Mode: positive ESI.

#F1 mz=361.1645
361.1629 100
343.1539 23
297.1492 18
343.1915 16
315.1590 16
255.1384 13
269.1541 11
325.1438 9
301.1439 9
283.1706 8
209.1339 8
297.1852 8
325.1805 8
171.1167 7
Ion C20H25O6+, likely [M+H]+ of C20H24O6; structure open. Retention time: 7.2 min.
Annotated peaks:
m/z 361.1629 C20H25O6+ (precursor)
m/z 343.1539 C20H23O5+
m/z 325.1438 C20H21O4+
m/z 315.1590 C19H23O4+
m/z 301.1439 C18H21O4+
m/z 297.1492 C19H21O3+
m/z 269.1541 C18H21O2+
m/z 255.1384 C17H19O2+
m/z 171.1167 C13H15+

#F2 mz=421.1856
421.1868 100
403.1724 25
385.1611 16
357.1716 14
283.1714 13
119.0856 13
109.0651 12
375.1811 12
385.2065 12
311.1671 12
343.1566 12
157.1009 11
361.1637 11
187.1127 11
Ion C22H29O8+, likely [M+H]+ of C22H28O8; structure open. Retention time: 7.1 min.

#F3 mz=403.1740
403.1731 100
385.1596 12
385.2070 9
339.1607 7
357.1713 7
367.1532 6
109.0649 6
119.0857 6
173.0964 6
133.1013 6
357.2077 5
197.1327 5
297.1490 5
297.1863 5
Best ion formula, uncertain: C22H27O7+. Another ion of the same compound would help confirm this. Retention time: 7.5 min.
Annotated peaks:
m/z 403.1731 C22H27O7+ (precursor)
m/z 297.1490 C19H21O3+
m/z 197.1327 C15H17+
m/z 173.0964 C12H13O+
m/z 133.1013 C10H13+
m/z 119.0857 C9H11+
m/z 109.0649 C7H9O+

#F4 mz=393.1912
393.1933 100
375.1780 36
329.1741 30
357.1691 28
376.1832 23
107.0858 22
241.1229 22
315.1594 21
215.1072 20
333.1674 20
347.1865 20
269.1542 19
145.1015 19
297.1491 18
Ion C21H29O7+, likely [M+H]+ of C21H28O7; structure open. Likely class: Prenol lipids. Retention time: 7.7 min.
Annotated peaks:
m/z 393.1933 C21H29O7+ (precursor)
m/z 357.1691 C21H25O5+
m/z 347.1865 C20H27O5+
m/z 329.1741 C20H25O4+
m/z 315.1594 C19H23O4+
m/z 297.1491 C19H21O3+
m/z 269.1542 C18H21O2+
m/z 241.1229 C16H17O2+
m/z 215.1072 C14H15O2+
m/z 145.1015 C11H13+
m/z 107.0858 C8H11+
Ranked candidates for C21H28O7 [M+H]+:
COC1=C(C)C2CC(=O)OC3C(O)C4C(C)CC(O)C(=O)C4(C)C(C1=O)C23C, p=8%
Nothospondin, COC1=C(C)C2CC(=O)OC3CC4C(C)C(O)C(O)C(=O)C4(C)C(C1=O)C32C, p=6%
Picrasin G, COC1=C(C)C2(O)CC(=O)OC3CC4C(C)CC(O)C(=O)C4(C)C(C1=O)C32C, p=4%
something else, p=82%

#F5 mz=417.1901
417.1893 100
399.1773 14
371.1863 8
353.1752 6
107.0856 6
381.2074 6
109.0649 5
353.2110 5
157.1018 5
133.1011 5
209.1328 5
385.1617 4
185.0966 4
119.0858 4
Ion formula C23H29O7+; adduct and structure open. This scan alone may not settle the call. Retention time: 7.3 min.
Annotated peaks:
m/z 417.1893 C23H29O7+ (precursor)
m/z 371.1863 C22H27O5+
m/z 353.1752 C22H25O4+
m/z 209.1328 C16H17+
m/z 185.0966 C13H13O+
m/z 157.1018 C12H13+
m/z 133.1011 C10H13+
m/z 119.0858 C9H11+
m/z 109.0649 C7H9O+
m/z 107.0856 C8H11+

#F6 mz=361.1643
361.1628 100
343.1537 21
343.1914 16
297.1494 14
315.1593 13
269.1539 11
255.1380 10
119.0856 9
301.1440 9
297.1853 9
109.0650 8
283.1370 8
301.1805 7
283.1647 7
Ion C20H25O6+, likely [M+H]+ of C20H24O6; structure open. Retention time: 7.6 min.
Annotated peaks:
m/z 361.1628 C20H25O6+ (precursor)
m/z 343.1537 C20H23O5+
m/z 315.1593 C19H23O4+
m/z 301.1440 C18H21O4+
m/z 297.1494 C19H21O3+
m/z 269.1539 C18H21O2+
m/z 255.1380 C17H19O2+
m/z 119.0856 C9H11+
m/z 109.0650 C7H9O+

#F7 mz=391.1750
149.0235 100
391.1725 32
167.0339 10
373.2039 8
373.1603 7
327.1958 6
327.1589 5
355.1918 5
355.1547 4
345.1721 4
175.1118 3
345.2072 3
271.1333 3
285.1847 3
Ion C21H27O7+, likely [M+H]+ of C21H26O7; structure open. Retention time: 7.7 min.
Annotated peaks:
m/z 391.1725 C21H27O7+ (precursor)
m/z 355.1547 C21H23O5+
m/z 327.1589 C20H23O4+
m/z 167.0339 C8H7O4+
m/z 149.0235 C8H5O3+

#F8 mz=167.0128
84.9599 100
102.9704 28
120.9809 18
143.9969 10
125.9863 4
Likely inorganic or metal-containing ion. Retention time: 7.7 min.

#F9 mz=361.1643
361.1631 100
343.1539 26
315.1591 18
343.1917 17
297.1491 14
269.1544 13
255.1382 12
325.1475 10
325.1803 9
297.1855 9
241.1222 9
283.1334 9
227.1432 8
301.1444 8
Ion C20H25O6+, likely [M+H]+ of C20H24O6; structure open. Retention time: 7.4 min.
Annotated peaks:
m/z 361.1631 C20H25O6+ (precursor)
m/z 343.1539 C20H23O5+
m/z 315.1591 C19H23O4+
m/z 301.1444 C18H21O4+
m/z 297.1491 C19H21O3+
m/z 283.1334 C18H19O3+
m/z 269.1544 C18H21O2+
m/z 255.1382 C17H19O2+
m/z 241.1222 C16H17O2+
m/z 227.1432 C16H19O+

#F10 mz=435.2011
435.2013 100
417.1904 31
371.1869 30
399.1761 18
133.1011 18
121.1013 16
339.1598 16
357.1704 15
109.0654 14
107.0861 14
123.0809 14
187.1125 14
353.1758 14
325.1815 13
Ion C23H31O8+, likely [M+H]+ of C23H30O8; structure open. Retention time: 7.1 min.
Annotated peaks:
m/z 435.2013 C23H31O8+ (precursor)
m/z 417.1904 C23H29O7+
m/z 357.1704 C21H25O5+
m/z 353.1758 C22H25O4+
m/z 339.1598 C21H23O4+
m/z 187.1125 C13H15O+
m/z 133.1011 C10H13+
m/z 123.0809 C8H11O+
m/z 121.1013 C9H13+
m/z 109.0654 C7H9O+
m/z 107.0861 C8H11+

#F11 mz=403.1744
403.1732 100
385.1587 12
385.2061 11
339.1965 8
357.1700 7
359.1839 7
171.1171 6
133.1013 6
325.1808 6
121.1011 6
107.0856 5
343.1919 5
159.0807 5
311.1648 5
Best ion formula, uncertain: C22H27O7+. This scan alone may not settle the call. Retention time: 7.6 min.
Annotated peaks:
m/z 403.1732 C22H27O7+ (precursor)
m/z 357.1700 C21H25O5+
m/z 325.1808 C21H25O3+
m/z 311.1648 C20H23O3+
m/z 171.1171 C13H15+
m/z 159.0807 C11H11O+
m/z 133.1013 C10H13+
m/z 121.1011 C9H13+
m/z 107.0856 C8H11+

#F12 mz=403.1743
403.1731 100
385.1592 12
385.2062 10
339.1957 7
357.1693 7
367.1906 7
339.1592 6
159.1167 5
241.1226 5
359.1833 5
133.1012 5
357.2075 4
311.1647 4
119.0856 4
Best ion formula, uncertain: C22H27O7+. This scan alone may not settle the call. Retention time: 7.4 min.
Annotated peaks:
m/z 403.1731 C22H27O7+ (precursor)
m/z 357.1693 C21H25O5+
m/z 339.1592 C21H23O4+
m/z 311.1647 C20H23O3+
m/z 241.1226 C16H17O2+
m/z 159.1167 C12H15+
m/z 133.1012 C10H13+
m/z 119.0856 C9H11+

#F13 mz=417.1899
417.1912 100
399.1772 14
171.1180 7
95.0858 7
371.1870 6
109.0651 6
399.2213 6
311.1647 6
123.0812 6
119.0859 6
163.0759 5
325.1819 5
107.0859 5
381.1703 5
Best ion formula, uncertain: C23H29O7+. This scan alone may not settle the call. Retention time: 7.7 min.
Annotated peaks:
m/z 417.1912 C23H29O7+ (precursor)
m/z 381.1703 C23H25O5+
m/z 311.1647 C20H23O3+
m/z 171.1180 C13H15+
m/z 163.0759 C10H11O2+
m/z 123.0812 C8H11O+
m/z 119.0859 C9H11+
m/z 109.0651 C7H9O+
m/z 107.0859 C8H11+
m/z 95.0858 C7H11+

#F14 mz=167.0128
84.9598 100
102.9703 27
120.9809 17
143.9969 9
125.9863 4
Likely inorganic or metal-containing ion. Retention time: 7.2 min.

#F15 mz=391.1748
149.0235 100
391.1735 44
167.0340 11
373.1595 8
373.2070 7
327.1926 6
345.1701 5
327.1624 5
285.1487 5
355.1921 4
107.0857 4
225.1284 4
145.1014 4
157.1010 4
Ion C21H27O7+, likely [M+H]+ of C21H26O7; structure open. Retention time: 7.5 min.
Annotated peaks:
m/z 391.1735 C21H27O7+ (precursor)
m/z 345.1701 C20H25O5+
m/z 285.1487 C18H21O3+
m/z 225.1284 C16H17O+
m/z 167.0340 C8H7O4+
m/z 149.0235 C8H5O3+
m/z 145.1014 C11H13+
m/z 107.0857 C8H11+

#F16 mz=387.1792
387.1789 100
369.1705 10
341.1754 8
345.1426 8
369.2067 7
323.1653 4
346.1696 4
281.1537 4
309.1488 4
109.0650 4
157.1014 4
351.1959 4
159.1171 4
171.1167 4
Best ion formula, uncertain: C22H27O6+. This scan alone may not settle the call. Retention time: 7.5 min.
Annotated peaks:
m/z 387.1789 C22H27O6+ (precursor)
m/z 369.1705 C22H25O5+
m/z 341.1754 C21H25O4+
m/z 323.1653 C21H23O3+
m/z 309.1488 C20H21O3+
m/z 281.1537 C19H21O2+
m/z 171.1167 C13H15+
m/z 159.1171 C12H15+
m/z 157.1014 C12H13+
m/z 109.0650 C7H9O+

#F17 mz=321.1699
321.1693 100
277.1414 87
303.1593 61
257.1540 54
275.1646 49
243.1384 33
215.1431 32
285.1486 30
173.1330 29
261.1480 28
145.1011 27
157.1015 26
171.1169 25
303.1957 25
Ion C18H25O5+, likely [M+H]+ of C18H24O5; structure open. Retention time: 7.7 min.
Annotated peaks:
m/z 321.1693 C18H25O5+ (precursor)
m/z 303.1593 C18H23O4+
m/z 285.1486 C18H21O3+
m/z 275.1646 C17H23O3+
m/z 261.1480 C16H21O3+
m/z 257.1540 C17H21O2+
m/z 243.1384 C16H19O2+
m/z 215.1431 C15H19O+
m/z 173.1330 C13H17+
m/z 171.1169 C13H15+
m/z 157.1015 C12H13+
m/z 145.1011 C11H13+

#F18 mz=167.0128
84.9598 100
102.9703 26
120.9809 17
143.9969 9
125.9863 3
Likely inorganic or metal-containing ion. Retention time: 7.6 min.

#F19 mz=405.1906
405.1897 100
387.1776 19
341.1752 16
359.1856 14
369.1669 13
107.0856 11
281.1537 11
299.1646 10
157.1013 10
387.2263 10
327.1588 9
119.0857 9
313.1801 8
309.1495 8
Ion C22H29O7+, likely [M+H]+ of C22H28O7; structure open. Retention time: 7.6 min.
Annotated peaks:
m/z 405.1897 C22H29O7+ (precursor)
m/z 359.1856 C21H27O5+
m/z 341.1752 C21H25O4+
m/z 327.1588 C20H23O4+
m/z 313.1801 C20H25O3+
m/z 309.1495 C20H21O3+
m/z 299.1646 C19H23O3+
m/z 281.1537 C19H21O2+
m/z 157.1013 C12H13+
m/z 119.0857 C9H11+
m/z 107.0856 C8H11+

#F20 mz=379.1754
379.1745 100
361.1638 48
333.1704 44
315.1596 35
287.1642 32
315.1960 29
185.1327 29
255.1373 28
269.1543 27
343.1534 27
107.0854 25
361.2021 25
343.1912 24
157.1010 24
Ion C20H27O7+, likely [M+H]+ of C20H26O7; structure open. Retention time: 7.7 min.
Annotated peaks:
m/z 379.1745 C20H27O7+ (precursor)
m/z 343.1534 C20H23O5+
m/z 333.1704 C19H25O5+
m/z 315.1596 C19H23O4+
m/z 287.1642 C18H23O3+
m/z 269.1543 C18H21O2+
m/z 255.1373 C17H19O2+
m/z 185.1327 C14H17+
m/z 157.1010 C12H13+
m/z 107.0854 C8H11+

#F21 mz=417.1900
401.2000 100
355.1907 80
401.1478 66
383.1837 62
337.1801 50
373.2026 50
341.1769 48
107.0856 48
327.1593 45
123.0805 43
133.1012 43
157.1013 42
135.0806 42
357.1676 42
Ion C23H29O7+, likely [M+H]+ of C23H28O7; structure open. This scan alone may not settle the call. Retention time: 7.2 min.
Annotated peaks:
m/z 355.1907 C22H27O4+
m/z 337.1801 C22H25O3+
m/z 327.1593 C20H23O4+
m/z 157.1013 C12H13+
m/z 135.0806 C9H11O+
m/z 133.1012 C10H13+
m/z 123.0805 C8H11O+
m/z 107.0856 C8H11+

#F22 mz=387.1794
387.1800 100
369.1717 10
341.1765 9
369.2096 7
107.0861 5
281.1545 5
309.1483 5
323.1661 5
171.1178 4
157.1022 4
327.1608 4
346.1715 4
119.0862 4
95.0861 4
Ion formula C22H27O6+; adduct and structure open. This scan alone may not settle the call. Retention time: 7.3 min.
Annotated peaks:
m/z 387.1800 C22H27O6+ (precursor)
m/z 309.1483 C20H21O3+
m/z 281.1545 C19H21O2+
m/z 171.1178 C13H15+
m/z 157.1022 C12H13+
m/z 119.0862 C9H11+
m/z 107.0861 C8H11+
m/z 95.0861 C7H11+

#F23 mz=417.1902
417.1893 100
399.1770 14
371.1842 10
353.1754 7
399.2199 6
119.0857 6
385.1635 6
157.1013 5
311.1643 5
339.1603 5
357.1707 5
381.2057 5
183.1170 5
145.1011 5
Ion formula C23H29O7+; adduct and structure open. This scan alone may not settle the call. Retention time: 7.5 min.
Annotated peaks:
m/z 417.1893 C23H29O7+ (precursor)
m/z 357.1707 C21H25O5+
m/z 353.1754 C22H25O4+
m/z 339.1603 C21H23O4+
m/z 311.1643 C20H23O3+
m/z 183.1170 C14H15+
m/z 157.1013 C12H13+
m/z 145.1011 C11H13+
m/z 119.0857 C9H11+

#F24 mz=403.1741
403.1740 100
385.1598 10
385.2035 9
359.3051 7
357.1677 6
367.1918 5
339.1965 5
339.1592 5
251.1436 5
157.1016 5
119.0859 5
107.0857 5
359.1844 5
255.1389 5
Best ion formula, uncertain: C22H27O7+. This scan alone may not settle the call. Retention time: 7.2 min.
Annotated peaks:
m/z 403.1740 C22H27O7+ (precursor)
m/z 339.1592 C21H23O4+
m/z 255.1389 C17H19O2+
m/z 251.1436 C18H19O+
m/z 157.1016 C12H13+
m/z 119.0859 C9H11+
m/z 107.0857 C8H11+

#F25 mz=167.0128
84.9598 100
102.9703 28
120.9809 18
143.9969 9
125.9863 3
Likely inorganic or metal-containing ion. Retention time: 7.4 min.

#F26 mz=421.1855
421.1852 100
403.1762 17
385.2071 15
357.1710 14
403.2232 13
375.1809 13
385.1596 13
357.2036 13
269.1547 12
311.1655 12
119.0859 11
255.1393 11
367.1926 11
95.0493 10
Ion C22H29O8+, likely [M+H]+ of C22H28O8; structure open. Retention time: 7.3 min.
Annotated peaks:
m/z 421.1852 C22H29O8+ (precursor)
m/z 403.1762 C22H27O7+
m/z 375.1809 C21H27O6+
m/z 357.1710 C21H25O5+
m/z 311.1655 C20H23O3+
m/z 269.1547 C18H21O2+
m/z 119.0859 C9H11+
m/z 95.0493 C6H7O+

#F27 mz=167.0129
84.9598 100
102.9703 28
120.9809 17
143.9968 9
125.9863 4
Likely inorganic or metal-containing ion. Retention time: 7.3 min.

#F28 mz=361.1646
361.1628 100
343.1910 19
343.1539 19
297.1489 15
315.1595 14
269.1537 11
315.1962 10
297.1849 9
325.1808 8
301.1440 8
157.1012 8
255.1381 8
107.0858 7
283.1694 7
Ion C20H25O6+, likely [M+H]+ of C20H24O6; structure open. Retention time: 7.5 min.
Annotated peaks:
m/z 361.1628 C20H25O6+ (precursor)
m/z 343.1539 C20H23O5+
m/z 315.1595 C19H23O4+
m/z 301.1440 C18H21O4+
m/z 297.1489 C19H21O3+
m/z 283.1694 C19H23O2+
m/z 269.1537 C18H21O2+
m/z 255.1381 C17H19O2+
m/z 157.1012 C12H13+
m/z 107.0858 C8H11+

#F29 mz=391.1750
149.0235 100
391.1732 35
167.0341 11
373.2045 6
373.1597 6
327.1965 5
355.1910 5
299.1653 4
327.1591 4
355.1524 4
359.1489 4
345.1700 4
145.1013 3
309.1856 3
Ion C21H27O7+, likely [M+H]+ of C21H26O7; structure open. Retention time: 7.6 min.
Annotated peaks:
m/z 391.1732 C21H27O7+ (precursor)
m/z 327.1591 C20H23O4+
m/z 299.1653 C19H23O3+
m/z 167.0341 C8H7O4+
m/z 149.0235 C8H5O3+

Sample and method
Source given for the study: environmental samples
MS platform: Q Exactive
Sample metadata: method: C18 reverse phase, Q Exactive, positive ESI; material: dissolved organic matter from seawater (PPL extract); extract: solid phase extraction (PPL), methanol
Title: Lab ETNP 2017 and 2018
Tags: DOM, marine metabolomes
